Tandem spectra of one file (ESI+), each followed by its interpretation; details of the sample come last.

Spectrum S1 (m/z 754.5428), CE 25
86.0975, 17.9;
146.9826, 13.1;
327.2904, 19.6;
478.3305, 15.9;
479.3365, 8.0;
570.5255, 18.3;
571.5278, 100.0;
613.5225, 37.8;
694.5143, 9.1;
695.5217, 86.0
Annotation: C42H77NO8P+; most likely C42H76NO8P as [M+H]+. No structure assigned. Class: Glycerophospholipids. This scan alone may not settle the call. (p = 0.91). Eluted at 10.1 min.
Assigned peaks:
613.5225 = C40H69O4+ (C2H8NO4P lost)
571.5278 = C35H72O3P+ (C7H5NO5 lost)
86.0975 = C5H12N+

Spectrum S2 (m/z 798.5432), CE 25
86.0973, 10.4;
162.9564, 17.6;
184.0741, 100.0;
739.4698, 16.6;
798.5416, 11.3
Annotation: C42H82KNO8P+; most likely C42H82NO8P as [M+K]+. No structure assigned. Class: Glycerophospholipids. (p = 0.89). Eluted at 10.1 min.
Assigned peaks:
798.5416 = C42H82KNO8P+ precursor
162.9564 = C2H5KO4P+
86.0973 = C5H12N+

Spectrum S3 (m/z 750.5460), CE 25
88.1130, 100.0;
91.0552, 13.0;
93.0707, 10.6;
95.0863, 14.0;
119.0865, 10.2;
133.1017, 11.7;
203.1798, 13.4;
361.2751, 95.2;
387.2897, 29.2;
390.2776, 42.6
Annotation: [M+H]+ of PE O-38:6, C43H76NO7P. Eluted at 10.1 min.

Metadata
Sample origin: Mus musculus
MS platform: Thermo Q Exactive Plus Orbitrap
Method: positive mode, reversed phase C18
Genotype: wild type
Material: liver
Treatment: high-fat diet
Time: 16 weeks
Sample: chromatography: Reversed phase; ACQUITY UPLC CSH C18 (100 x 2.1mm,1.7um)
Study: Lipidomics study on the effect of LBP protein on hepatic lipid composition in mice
